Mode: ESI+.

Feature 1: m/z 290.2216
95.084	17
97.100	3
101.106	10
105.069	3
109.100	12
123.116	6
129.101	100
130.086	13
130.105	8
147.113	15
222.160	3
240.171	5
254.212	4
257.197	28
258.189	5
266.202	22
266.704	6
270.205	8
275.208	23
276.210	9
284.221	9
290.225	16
Fragments with one fitting formula: 101.106 C5H13N2+. Tentative formulas, best first: C17H28N3O+ 0.23. tR 365 s.

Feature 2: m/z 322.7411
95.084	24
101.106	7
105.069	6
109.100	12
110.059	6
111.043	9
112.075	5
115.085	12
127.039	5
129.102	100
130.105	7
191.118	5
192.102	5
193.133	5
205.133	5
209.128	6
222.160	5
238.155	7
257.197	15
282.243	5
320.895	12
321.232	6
Fragments with one fitting formula: 115.085 C5H11N2O+, 101.106 C5H13N2+. tR 369 s.

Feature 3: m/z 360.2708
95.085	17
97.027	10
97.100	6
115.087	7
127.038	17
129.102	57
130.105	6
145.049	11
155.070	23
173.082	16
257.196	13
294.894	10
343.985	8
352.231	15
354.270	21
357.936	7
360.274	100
Fragments with one fitting formula: 115.087 C5H11N2O+, 97.100 C7H13+. tR 371 s.

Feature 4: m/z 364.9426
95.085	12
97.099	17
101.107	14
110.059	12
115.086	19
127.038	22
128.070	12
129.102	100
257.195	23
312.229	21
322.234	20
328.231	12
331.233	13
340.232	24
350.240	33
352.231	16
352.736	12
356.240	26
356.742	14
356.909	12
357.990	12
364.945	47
Fragments with one fitting formula: 115.086 C5H11N2O+, 101.107 C5H13N2+, 97.099 C7H13+. tR 374 s.

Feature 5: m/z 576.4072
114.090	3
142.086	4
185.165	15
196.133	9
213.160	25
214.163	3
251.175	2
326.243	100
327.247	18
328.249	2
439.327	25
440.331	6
C31H54N5O5+; most likely C31H53N5O5 as [M+H]+. No structure assigned. Class: Carboxylic acids and derivatives. Confidence 0.79. tR 375 s.
Peak formulas, by exact mass: m/z 185.165 C10H21N2O+; m/z 196.133 C11H18NO2+; m/z 213.160 C11H21N2O2+
Ranked candidates for C31H53N5O5 [M+H]+: 0.22 CNC(C(=O)NC(C(=O)N(C)C(C(=O)N(C)C(C(=O)NCCc1ccc(O)cc1)C(C)C)C(C)C)C(C)C)C(C)C; 0.06 CNC(C(=O)NC(C(=O)N(C)C(C(=O)N(C)C(C(=O)NCCc1ccccc1O)C(C)C)C(C)C)C(C)C)C(C)C (in silico); 0.72 other

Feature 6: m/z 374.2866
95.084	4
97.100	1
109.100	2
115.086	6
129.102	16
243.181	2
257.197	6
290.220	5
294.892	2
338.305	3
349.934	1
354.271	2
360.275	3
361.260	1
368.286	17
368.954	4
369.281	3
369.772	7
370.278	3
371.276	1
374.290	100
Fragments with one fitting formula: 115.086 C5H11N2O+, 97.100 C7H13+. tR 376 s.

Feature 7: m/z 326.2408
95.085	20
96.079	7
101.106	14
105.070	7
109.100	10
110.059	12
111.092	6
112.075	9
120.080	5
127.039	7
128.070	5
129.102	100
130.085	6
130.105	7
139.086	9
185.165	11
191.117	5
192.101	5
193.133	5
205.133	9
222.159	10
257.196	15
Fragments with one fitting formula: 111.092 C6H11N2+, 101.106 C5H13N2+. Tentative formulas, best first: C17H32N3O3+ 0.24. tR 376 s.

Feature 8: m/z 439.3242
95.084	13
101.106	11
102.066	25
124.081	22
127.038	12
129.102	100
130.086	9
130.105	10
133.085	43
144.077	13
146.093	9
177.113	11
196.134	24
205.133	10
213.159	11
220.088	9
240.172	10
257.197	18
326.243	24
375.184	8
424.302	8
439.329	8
Best ion formula, uncertain: C23H43N4O4+. This ion alone may not settle the call. Confidence 0.58. tR 377 s.
Peak formulas, by exact mass: m/z 95.084 C7H11+; m/z 101.106 C5H13N2+; m/z 102.066 C3H8N3O+; m/z 127.038 C6H7O3+; m/z 130.086 C6H12NO2+; m/z 196.134 C11H18NO2+; m/z 205.133 C12H17N2O+; m/z 213.159 C11H21N2O2+; m/z 257.197 C12H25N4O2+ (C11H18O2 lost); m/z 439.329 C23H43N4O4+ precursor

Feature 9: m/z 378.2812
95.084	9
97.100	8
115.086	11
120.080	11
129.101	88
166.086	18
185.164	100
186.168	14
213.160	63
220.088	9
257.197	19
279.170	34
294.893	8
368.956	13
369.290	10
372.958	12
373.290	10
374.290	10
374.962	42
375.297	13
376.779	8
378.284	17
Fragments with one fitting formula: 115.086 C5H11N2O+, 97.100 C7H13+. tR 379 s.

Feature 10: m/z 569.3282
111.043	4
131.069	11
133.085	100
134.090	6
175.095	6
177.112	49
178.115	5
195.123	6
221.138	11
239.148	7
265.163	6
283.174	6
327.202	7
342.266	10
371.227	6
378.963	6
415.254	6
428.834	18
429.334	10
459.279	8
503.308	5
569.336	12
Best ion formula, uncertain: C31H45N4O6+. This ion alone may not settle the call. Confidence 0.78. tR 380 s.
Peak formulas, by exact mass: m/z 111.043 C6H7O2+; m/z 131.069 C6H11O3+; m/z 283.174 C13H23N4O3+; m/z 429.334 C28H45O3+ (C3N4O3 lost); m/z 459.279 C26H39N2O5+ (C5H6N2O lost); m/z 503.308 C28H43N2O6+ (C3H2N2 lost); m/z 569.336 C31H45N4O6+ precursor

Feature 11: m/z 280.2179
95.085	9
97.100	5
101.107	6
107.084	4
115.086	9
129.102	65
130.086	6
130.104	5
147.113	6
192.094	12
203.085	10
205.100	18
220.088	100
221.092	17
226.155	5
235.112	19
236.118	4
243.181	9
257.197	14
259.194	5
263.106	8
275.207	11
Fragments with one fitting formula: 101.107 C5H13N2+. tR 383 s.

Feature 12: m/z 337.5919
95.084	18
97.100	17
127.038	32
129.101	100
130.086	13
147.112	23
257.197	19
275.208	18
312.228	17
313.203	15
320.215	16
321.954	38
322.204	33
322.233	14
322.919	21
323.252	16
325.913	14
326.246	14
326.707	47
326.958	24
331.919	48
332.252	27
Fragments with one fitting formula: 97.100 C7H13+. tR 384 s.

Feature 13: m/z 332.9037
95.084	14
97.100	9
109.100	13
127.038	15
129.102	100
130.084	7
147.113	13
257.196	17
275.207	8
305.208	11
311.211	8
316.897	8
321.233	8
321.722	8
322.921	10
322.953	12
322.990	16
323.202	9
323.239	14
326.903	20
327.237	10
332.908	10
Fragments with one fitting formula: 97.100 C7H13+. tR 386 s.

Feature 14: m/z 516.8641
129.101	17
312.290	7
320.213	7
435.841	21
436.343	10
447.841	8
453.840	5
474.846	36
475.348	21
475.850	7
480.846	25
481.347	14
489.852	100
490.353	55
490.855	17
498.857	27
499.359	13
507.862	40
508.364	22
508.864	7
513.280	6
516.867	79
Losses from the precursor: H2O to 498.857, HCN to 489.852, 2 H2O to 480.846. tR 387 s.

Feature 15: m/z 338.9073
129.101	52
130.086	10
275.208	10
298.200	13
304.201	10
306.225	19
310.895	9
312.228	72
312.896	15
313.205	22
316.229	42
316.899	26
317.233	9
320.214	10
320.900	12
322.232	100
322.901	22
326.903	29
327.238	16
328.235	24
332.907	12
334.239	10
Losses from the precursor: H2O to 320.900. tR 388 s.

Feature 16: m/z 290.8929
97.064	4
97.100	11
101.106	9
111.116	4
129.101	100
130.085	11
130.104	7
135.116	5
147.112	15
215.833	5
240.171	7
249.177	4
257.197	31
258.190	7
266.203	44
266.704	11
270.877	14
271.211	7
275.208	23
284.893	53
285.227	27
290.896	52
No annotation. tR 392 s.

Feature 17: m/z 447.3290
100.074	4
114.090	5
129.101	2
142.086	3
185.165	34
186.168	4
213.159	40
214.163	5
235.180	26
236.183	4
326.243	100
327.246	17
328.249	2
C25H43N4O3+; most likely C25H42N4O3 as [M+H]+. No structure assigned. Confidence 0.89. tR 393 s.
Peak formulas, by exact mass: m/z 114.090 C6H12NO+; m/z 185.165 C10H21N2O+; m/z 213.159 C11H21N2O2+; m/z 235.180 C14H23N2O+
Ranked candidates for C25H42N4O3 [M+H]+: 0.45 CNC(C(=O)NC(C(=O)N(C)C(C(=O)NCCc1ccccc1)C(C)C)C(C)C)C(C)C; 0.05 CC(C)C(N)C(=O)N(C)C(C(=O)N(C)C(C(=O)NCCc1ccccc1)C(C)C)C(C)C (in silico); 0.50 other

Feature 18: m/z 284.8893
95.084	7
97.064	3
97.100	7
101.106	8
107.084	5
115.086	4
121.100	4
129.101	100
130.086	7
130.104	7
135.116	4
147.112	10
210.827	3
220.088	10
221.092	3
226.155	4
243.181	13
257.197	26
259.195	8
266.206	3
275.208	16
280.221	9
Not annotated. tR 393 s.

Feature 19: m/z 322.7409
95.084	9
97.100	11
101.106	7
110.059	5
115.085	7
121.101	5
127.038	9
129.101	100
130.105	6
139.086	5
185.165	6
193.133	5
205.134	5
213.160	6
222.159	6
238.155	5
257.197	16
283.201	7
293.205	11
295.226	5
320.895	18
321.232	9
Fragments with one fitting formula: 115.085 C5H11N2O+, 101.106 C5H13N2+, 97.100 C7H13+. tR 394 s.

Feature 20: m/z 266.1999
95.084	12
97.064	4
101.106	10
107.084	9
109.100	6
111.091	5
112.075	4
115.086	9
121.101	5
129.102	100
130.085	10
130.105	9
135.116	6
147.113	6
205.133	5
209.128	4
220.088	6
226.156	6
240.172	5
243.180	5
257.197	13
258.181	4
Fragments with one fitting formula: 101.106 C5H13N2+. tR 394 s.

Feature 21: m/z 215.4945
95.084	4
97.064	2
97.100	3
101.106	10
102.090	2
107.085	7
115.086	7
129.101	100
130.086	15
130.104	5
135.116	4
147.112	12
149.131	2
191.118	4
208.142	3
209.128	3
No confident match or formula. tR 395 s.

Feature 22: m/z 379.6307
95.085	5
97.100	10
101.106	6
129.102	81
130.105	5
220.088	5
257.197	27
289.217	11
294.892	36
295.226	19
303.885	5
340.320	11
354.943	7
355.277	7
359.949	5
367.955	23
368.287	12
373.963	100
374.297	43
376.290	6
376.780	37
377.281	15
Fragments with one fitting formula: 101.106 C5H13N2+, 97.100 C7H13+. tR 397 s.

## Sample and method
Organism or sample type: Photorhabdus or Xenorhabdus
Instrument: impact
Preparation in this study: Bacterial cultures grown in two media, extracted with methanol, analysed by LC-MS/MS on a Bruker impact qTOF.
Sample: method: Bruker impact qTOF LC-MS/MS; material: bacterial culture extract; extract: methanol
Data set: PhotoXeno Thai screen
